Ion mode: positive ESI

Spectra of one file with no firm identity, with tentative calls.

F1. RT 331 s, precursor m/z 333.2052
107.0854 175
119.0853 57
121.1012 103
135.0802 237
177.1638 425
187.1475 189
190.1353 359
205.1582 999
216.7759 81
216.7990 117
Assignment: Ion C20H29O4+, likely [M+H]+ of C20H28O4; structure open.
Peak formulas, by exact mass: 107.0854: C8H11+; 119.0853: C9H11+; 121.1012: C9H13+; 135.0802: C9H11O+; 177.1638: C13H21+; 187.1475: C14H19+; 190.1353: C13H18O+•; 205.1582: C14H21O+

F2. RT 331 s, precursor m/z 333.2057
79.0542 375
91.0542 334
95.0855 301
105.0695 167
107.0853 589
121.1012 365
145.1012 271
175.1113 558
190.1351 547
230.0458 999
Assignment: Tentative composition C20H29O4+.
Peak formulas, by exact mass: 79.0542: C6H7+; 91.0542: C7H7+; 95.0855: C7H11+; 105.0695: C8H9+; 107.0853: C8H11+; 121.1012: C9H13+; 145.1012: C11H13+; 175.1113: C12H15O+; 190.1351: C13H18O+•

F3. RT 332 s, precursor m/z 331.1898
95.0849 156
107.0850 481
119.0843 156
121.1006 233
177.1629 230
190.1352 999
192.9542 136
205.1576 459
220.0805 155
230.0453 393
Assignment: Tentative composition C20H27O4+.
Peak formulas, by exact mass: 95.0849: C7H11+; 107.0850: C8H11+; 121.1006: C9H13+; 177.1629: C13H21+; 190.1352: C13H18O+•; 205.1576: C14H21O+

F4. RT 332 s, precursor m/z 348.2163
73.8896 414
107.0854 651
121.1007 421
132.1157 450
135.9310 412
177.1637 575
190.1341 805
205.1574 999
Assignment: Tentative composition C20H30NO4+.
Peak formulas, by exact mass: 107.0854: C8H11+; 121.1007: C9H13+; 177.1637: C13H21+; 190.1341: C13H18O+•

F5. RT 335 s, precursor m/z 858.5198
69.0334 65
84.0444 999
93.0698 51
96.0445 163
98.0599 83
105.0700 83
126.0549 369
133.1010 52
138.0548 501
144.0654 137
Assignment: Tentative composition C44H76NO15+.
Peak formulas, by exact mass: 69.0334: C4H5O+; 84.0444: C4H6NO+; 93.0698: C7H9+; 96.0445: C5H6NO+; 98.0599: C5H8NO+; 105.0700: C8H9+; 126.0549: C6H8NO2+; 133.1010: C10H13+; 138.0548: C7H8NO2+; 144.0654: C6H10NO3+

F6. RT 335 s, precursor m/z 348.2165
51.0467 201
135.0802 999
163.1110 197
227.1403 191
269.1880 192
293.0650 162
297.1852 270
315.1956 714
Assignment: Tentative composition C20H30NO4+.

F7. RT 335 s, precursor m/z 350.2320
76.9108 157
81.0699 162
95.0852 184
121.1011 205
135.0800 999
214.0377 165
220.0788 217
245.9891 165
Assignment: Tentative composition C20H32NO4+.
Peak formulas, by exact mass: 81.0699: C6H9+; 95.0852: C7H11+; 121.1011: C9H13+; 135.0800: C9H11O+

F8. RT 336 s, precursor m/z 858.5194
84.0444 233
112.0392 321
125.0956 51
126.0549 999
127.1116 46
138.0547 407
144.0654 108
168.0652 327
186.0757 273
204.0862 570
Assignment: Ion C44H76NO15+, likely [M+H]+ of C44H75NO15; structure open.
Peak formulas, by exact mass: 84.0444: C4H6NO+; 112.0392: C5H6NO2+; 125.0956: C8H13O+; 126.0549: C6H8NO2+; 127.1116: C8H15O+; 138.0547: C7H8NO2+; 144.0654: C6H10NO3+; 168.0652: C8H10NO3+; 186.0757: C8H12NO4+; 204.0862: C8H14NO5+

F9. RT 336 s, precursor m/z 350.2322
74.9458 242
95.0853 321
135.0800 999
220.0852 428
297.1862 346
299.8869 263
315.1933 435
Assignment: Tentative composition C20H32NO4+.

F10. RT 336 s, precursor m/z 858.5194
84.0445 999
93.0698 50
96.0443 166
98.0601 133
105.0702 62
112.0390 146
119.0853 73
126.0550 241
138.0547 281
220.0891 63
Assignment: Ion C44H76NO15+, likely [M+H]+ of C44H75NO15; structure open.
Peak formulas, by exact mass: 84.0445: C4H6NO+; 93.0698: C7H9+; 96.0443: C5H6NO+; 98.0601: C5H8NO+; 105.0702: C8H9+; 112.0390: C5H6NO2+; 119.0853: C9H11+; 126.0550: C6H8NO2+; 138.0547: C7H8NO2+

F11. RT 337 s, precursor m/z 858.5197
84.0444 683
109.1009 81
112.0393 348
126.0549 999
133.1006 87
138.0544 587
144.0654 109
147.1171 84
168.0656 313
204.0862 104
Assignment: Ion C44H76NO15+, likely [M+H]+ of C44H75NO15; structure open.
Peak formulas, by exact mass: 84.0444: C4H6NO+; 109.1009: C8H13+; 112.0393: C5H6NO2+; 126.0549: C6H8NO2+; 133.1006: C10H13+; 138.0544: C7H8NO2+; 144.0654: C6H10NO3+; 147.1171: C11H15+; 168.0656: C8H10NO3+; 204.0862: C8H14NO5+

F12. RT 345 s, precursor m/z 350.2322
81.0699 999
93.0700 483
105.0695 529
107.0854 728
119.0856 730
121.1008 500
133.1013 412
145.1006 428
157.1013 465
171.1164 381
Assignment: Ion C20H32NO4+, likely [M+NH4]+ of C20H28O4; structure open.
Peak formulas, by exact mass: 81.0699: C6H9+; 93.0700: C7H9+; 105.0695: C8H9+; 107.0854: C8H11+; 119.0856: C9H11+; 121.1008: C9H13+; 133.1013: C10H13+; 145.1006: C11H13+; 157.1013: C12H13+; 171.1164: C13H15+
Structure candidates for C20H28O4 [M+NH4]+, most likely first: CC(C)(O)c1ccc2c(c1)C(O)CC1C(C)(C(=O)O)CCCC21C: 0.08; Glaucocalyxin A, C=C1C(=O)C23C(O)CC4C(C)(C)C(=O)CCC4(C)C2CCC1C3O: 0.04; other: 0.88

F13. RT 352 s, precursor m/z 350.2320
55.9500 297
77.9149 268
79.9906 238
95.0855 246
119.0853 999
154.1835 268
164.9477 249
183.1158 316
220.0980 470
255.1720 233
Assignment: Tentative composition C20H32NO4+.

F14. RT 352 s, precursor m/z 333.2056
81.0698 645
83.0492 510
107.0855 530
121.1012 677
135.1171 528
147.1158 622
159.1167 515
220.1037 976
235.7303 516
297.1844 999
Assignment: Tentative composition C20H29O4+.
Peak formulas, by exact mass: 81.0698: C6H9+; 83.0492: C5H7O+; 107.0855: C8H11+; 121.1012: C9H13+; 135.1171: C10H15+; 147.1158: C11H15+; 159.1167: C12H15+; 297.1844: C20H25O2+ loss of 2 H2O
Structure candidates for C20H28O4 [M+H]+, most likely first: CC1CCC2(C)C(C(=O)O)=CCCC2C1(C)CCC1=CC(=O)OC1: 0.17; other: 0.83

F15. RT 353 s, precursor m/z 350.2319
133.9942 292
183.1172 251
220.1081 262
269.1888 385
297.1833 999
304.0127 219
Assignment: Tentative composition C20H32NO4+.

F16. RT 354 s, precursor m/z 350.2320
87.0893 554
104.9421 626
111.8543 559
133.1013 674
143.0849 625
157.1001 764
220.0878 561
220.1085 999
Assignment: Tentative composition C20H32NO4+.
Peak formulas, by exact mass: 133.1013: C10H13+; 143.0849: C11H11+; 157.1001: C12H13+; 220.1085: C13H16O3+•

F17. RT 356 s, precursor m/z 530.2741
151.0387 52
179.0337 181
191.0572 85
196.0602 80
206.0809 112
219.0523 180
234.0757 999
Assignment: Likely COc1cc2c(c(O)c1OCC=C(C)CCC=C(C)CCC=C(C)C)CN(C(CCC(=O)O)C(=O)O)C2=O or a close isomer (C29H39NO8, [M+H]+). Class: Carboxylic acids and derivatives.
Peak formulas, by exact mass: 151.0387: C8H7O3+; 179.0337: C9H7O4+; 196.0602: C9H10NO4+; 206.0809: C11H12NO3+; 219.0523: C11H9NO4+•; 234.0757: C12H12NO4+
Structure candidates for C29H39NO8 [M+H]+, most likely first: COc1cc2c(c(O)c1OCC=C(C)CCC=C(C)CCC=C(C)C)CN(C(CCC(=O)O)C(=O)O)C2=O: 0.36; other: 0.64

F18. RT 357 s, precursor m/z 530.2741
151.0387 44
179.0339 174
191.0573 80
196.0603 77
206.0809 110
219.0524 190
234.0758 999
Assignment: Likely COc1cc2c(c(O)c1OCC=C(C)CCC=C(C)CCC=C(C)C)CN(C(CCC(=O)O)C(=O)O)C2=O or a close isomer (C29H39NO8, [M+H]+).
Peak formulas, by exact mass: 151.0387: C8H7O3+; 179.0339: C9H7O4+; 196.0603: C9H10NO4+; 206.0809: C11H12NO3+; 219.0524: C11H9NO4+•; 234.0758: C12H12NO4+
Structure candidates for C29H39NO8 [M+H]+, most likely first: COc1cc2c(c(O)c1OCC=C(C)CCC=C(C)CCC=C(C)C)CN(C(CCC(=O)O)C(=O)O)C2=O: 0.36; other: 0.64

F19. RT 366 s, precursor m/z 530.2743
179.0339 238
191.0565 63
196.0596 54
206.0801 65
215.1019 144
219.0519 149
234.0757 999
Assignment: Likely COc1cc2c(c(O)c1OCC=C(C)CCC=C(C)CCC=C(C)C)CN(C(CCC(=O)O)C(=O)O)C2=O or a close isomer (C29H39NO8, [M+H]+). Class: Carboxylic acids and derivatives.
Peak formulas, by exact mass: 179.0339: C9H7O4+; 196.0596: C9H10NO4+; 206.0801: C11H12NO3+; 219.0519: C11H9NO4+•; 234.0757: C12H12NO4+
Structure candidates for C29H39NO8 [M+H]+, most likely first: COc1cc2c(c(O)c1OCC=C(C)CCC=C(C)CCC=C(C)C)CN(C(CCC(=O)O)C(=O)O)C2=O: 0.36; other: 0.64

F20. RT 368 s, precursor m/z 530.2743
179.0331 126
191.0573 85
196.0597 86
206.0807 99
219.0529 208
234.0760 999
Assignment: Likely COc1cc2c(c(O)c1OCC=C(C)CCC=C(C)CCC=C(C)C)CN(C(CCC(=O)O)C(=O)O)C2=O or a close isomer (C29H39NO8, [M+H]+). Class: Carboxylic acids and derivatives.
Peak formulas, by exact mass: 179.0331: C9H7O4+; 196.0597: C9H10NO4+; 206.0807: C11H12NO3+; 219.0529: C11H9NO4+•; 234.0760: C12H12NO4+
Structure candidates for C29H39NO8 [M+H]+, most likely first: COc1cc2c(c(O)c1OCC=C(C)CCC=C(C)CCC=C(C)C)CN(C(CCC(=O)O)C(=O)O)C2=O: 0.36; other: 0.64

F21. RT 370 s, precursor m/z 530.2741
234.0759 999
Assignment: [M+H]+ of C29H39NO8, probably COc1cc2c(c(O)c1OCC=C(C)CCC=C(C)CCC=C(C)C)CN(C(CCC(=O)O)C(=O)O)C2=O.
Peak formulas, by exact mass: 234.0759: C12H12NO4+
Structure candidates for C29H39NO8 [M+H]+, most likely first: COc1cc2c(c(O)c1OCC=C(C)CCC=C(C)CCC=C(C)C)CN(C(CCC(=O)O)C(=O)O)C2=O: 0.81; other: 0.19

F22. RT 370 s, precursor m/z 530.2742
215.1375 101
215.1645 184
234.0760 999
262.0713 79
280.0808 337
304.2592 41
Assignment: Ion C29H40NO8+, likely [M+H]+ of C29H39NO8; structure open.
Peak formulas, by exact mass: 215.1645: C12H23O3+; 234.0760: C12H12NO4+; 262.0713: C13H12NO5+; 280.0808: C13H14NO6+
Structure candidates for C29H39NO8 [M+H]+, most likely first: COc1cc2c(c(O)c1OCC=C(C)CCC=C(C)CCC=C(C)C)CN(C(CCC(=O)O)C(=O)O)C2=O: 0.19; other: 0.81

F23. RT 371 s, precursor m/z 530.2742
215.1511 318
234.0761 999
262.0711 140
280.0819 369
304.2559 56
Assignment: Ion C29H40NO8+, likely [M+H]+ of C29H39NO8; structure open.
Peak formulas, by exact mass: 234.0761: C12H12NO4+; 262.0711: C13H12NO5+; 280.0819: C13H14NO6+
Structure candidates for C29H39NO8 [M+H]+, most likely first: COc1cc2c(c(O)c1OCC=C(C)CCC=C(C)CCC=C(C)C)CN(C(CCC(=O)O)C(=O)O)C2=O: 0.19; other: 0.81

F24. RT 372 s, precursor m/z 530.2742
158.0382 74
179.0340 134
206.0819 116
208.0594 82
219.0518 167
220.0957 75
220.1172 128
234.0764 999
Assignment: Likely COc1cc2c(c(O)c1OCC=C(C)CCC=C(C)CCC=C(C)C)CN(C(CCC(=O)O)C(=O)O)C2=O or a close isomer (C29H39NO8, [M+H]+).
Peak formulas, by exact mass: 179.0340: C9H7O4+; 206.0819: C11H12NO3+; 208.0594: C10H10NO4+; 219.0518: C11H9NO4+•; 220.0957: C12H14NO3+; 220.1172: C9H18NO5+; 234.0764: C12H12NO4+
Structure candidates for C29H39NO8 [M+H]+, most likely first: COc1cc2c(c(O)c1OCC=C(C)CCC=C(C)CCC=C(C)C)CN(C(CCC(=O)O)C(=O)O)C2=O: 0.35; other: 0.65

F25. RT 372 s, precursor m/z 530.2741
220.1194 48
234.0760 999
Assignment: [M+H]+ of C29H39NO8; best candidate, uncertain: COc1cc2c(c(O)c1OCC=C(C)CCC=C(C)CCC=C(C)C)CN(C(CCC(=O)O)C(=O)O)C2=O.
Peak formulas, by exact mass: 234.0760: C12H12NO4+
Structure candidates for C29H39NO8 [M+H]+, most likely first: COc1cc2c(c(O)c1OCC=C(C)CCC=C(C)CCC=C(C)C)CN(C(CCC(=O)O)C(=O)O)C2=O: 0.51; other: 0.49

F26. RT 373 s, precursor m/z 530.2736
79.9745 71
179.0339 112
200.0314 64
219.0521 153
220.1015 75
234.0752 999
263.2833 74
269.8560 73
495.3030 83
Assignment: Likely COc1cc2c(c(O)c1OCC=C(C)CCC=C(C)CCC=C(C)C)CN(C(CCC(=O)O)C(=O)O)C2=O or a close isomer (C29H39NO8, [M+H]+). Class: Carboxylic acids and derivatives.
Peak formulas, by exact mass: 179.0339: C9H7O4+; 219.0521: C11H9NO4+•; 234.0752: C12H12NO4+
Structure candidates for C29H39NO8 [M+H]+, most likely first: COc1cc2c(c(O)c1OCC=C(C)CCC=C(C)CCC=C(C)C)CN(C(CCC(=O)O)C(=O)O)C2=O: 0.35; other: 0.65

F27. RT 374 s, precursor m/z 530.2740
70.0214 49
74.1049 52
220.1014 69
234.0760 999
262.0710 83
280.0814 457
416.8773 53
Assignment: Ion C29H40NO8+, likely [M+H]+ of C29H39NO8; structure open.
Peak formulas, by exact mass: 234.0760: C12H12NO4+; 262.0710: C13H12NO5+; 280.0814: C13H14NO6+
Structure candidates for C29H39NO8 [M+H]+, most likely first: COc1cc2c(c(O)c1OCC=C(C)CCC=C(C)CCC=C(C)C)CN(C(CCC(=O)O)C(=O)O)C2=O: 0.19; other: 0.81

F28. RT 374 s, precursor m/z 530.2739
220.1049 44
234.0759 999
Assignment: [M+H]+ of C29H39NO8; best candidate, uncertain: COc1cc2c(c(O)c1OCC=C(C)CCC=C(C)CCC=C(C)C)CN(C(CCC(=O)O)C(=O)O)C2=O.
Peak formulas, by exact mass: 234.0759: C12H12NO4+
Structure candidates for C29H39NO8 [M+H]+, most likely first: COc1cc2c(c(O)c1OCC=C(C)CCC=C(C)CCC=C(C)C)CN(C(CCC(=O)O)C(=O)O)C2=O: 0.57; other: 0.43

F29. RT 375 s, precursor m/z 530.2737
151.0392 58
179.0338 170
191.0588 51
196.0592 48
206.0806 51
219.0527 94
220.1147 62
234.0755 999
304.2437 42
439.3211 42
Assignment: Likely COc1cc2c(c(O)c1OCC=C(C)CCC=C(C)CCC=C(C)C)CN(C(CCC(=O)O)C(=O)O)C2=O or a close isomer (C29H39NO8, [M+H]+). Class: Carboxylic acids and derivatives.
Peak formulas, by exact mass: 151.0392: C8H7O3+; 179.0338: C9H7O4+; 196.0592: C9H10NO4+; 206.0806: C11H12NO3+; 234.0755: C12H12NO4+
Structure candidates for C29H39NO8 [M+H]+, most likely first: COc1cc2c(c(O)c1OCC=C(C)CCC=C(C)CCC=C(C)C)CN(C(CCC(=O)O)C(=O)O)C2=O: 0.36; other: 0.64

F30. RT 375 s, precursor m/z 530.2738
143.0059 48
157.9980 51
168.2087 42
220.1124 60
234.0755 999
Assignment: [M+H]+ of C29H39NO8; best candidate, uncertain: COc1cc2c(c(O)c1OCC=C(C)CCC=C(C)CCC=C(C)C)CN(C(CCC(=O)O)C(=O)O)C2=O.
Peak formulas, by exact mass: 220.1124: C16H14N+; 234.0755: C12H12NO4+
Structure candidates for C29H39NO8 [M+H]+, most likely first: COc1cc2c(c(O)c1OCC=C(C)CCC=C(C)CCC=C(C)C)CN(C(CCC(=O)O)C(=O)O)C2=O: 0.51; other: 0.49

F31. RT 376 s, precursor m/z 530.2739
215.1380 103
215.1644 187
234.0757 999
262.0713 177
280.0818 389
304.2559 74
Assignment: Ion C29H40NO8+, likely [M+H]+ of C29H39NO8; structure open.
Peak formulas, by exact mass: 215.1644: C12H23O3+; 234.0757: C12H12NO4+; 262.0713: C13H12NO5+; 280.0818: C13H14NO6+
Structure candidates for C29H39NO8 [M+H]+, most likely first: COc1cc2c(c(O)c1OCC=C(C)CCC=C(C)CCC=C(C)C)CN(C(CCC(=O)O)C(=O)O)C2=O: 0.19; other: 0.81

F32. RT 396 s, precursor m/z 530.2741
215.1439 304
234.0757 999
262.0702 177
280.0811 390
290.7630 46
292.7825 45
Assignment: Ion C29H40NO8+, likely [M+H]+ of C29H39NO8; structure open.
Peak formulas, by exact mass: 234.0757: C12H12NO4+; 262.0702: C13H12NO5+; 280.0811: C13H14NO6+
Structure candidates for C29H39NO8 [M+H]+, most likely first: COc1cc2c(c(O)c1OCC=C(C)CCC=C(C)CCC=C(C)C)CN(C(CCC(=O)O)C(=O)O)C2=O: 0.19; other: 0.81

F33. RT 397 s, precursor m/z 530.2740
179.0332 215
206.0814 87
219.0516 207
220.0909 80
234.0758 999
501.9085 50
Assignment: Likely COc1cc2c(c(O)c1OCC=C(C)CCC=C(C)CCC=C(C)C)CN(C(CCC(=O)O)C(=O)O)C2=O or a close isomer (C29H39NO8, [M+H]+). Class: Carboxylic acids and derivatives.
Peak formulas, by exact mass: 179.0332: C9H7O4+; 206.0814: C11H12NO3+; 219.0516: C11H9NO4+•; 234.0758: C12H12NO4+
Structure candidates for C29H39NO8 [M+H]+, most likely first: COc1cc2c(c(O)c1OCC=C(C)CCC=C(C)CCC=C(C)C)CN(C(CCC(=O)O)C(=O)O)C2=O: 0.36; other: 0.64

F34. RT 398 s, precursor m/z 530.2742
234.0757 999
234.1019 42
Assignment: Likely COc1cc2c(c(O)c1OCC=C(C)CCC=C(C)CCC=C(C)C)CN(C(CCC(=O)O)C(=O)O)C2=O or a close isomer (C29H39NO8, [M+H]+).
Peak formulas, by exact mass: 234.0757: C12H12NO4+
Structure candidates for C29H39NO8 [M+H]+, most likely first: COc1cc2c(c(O)c1OCC=C(C)CCC=C(C)CCC=C(C)C)CN(C(CCC(=O)O)C(=O)O)C2=O: 0.35; other: 0.65
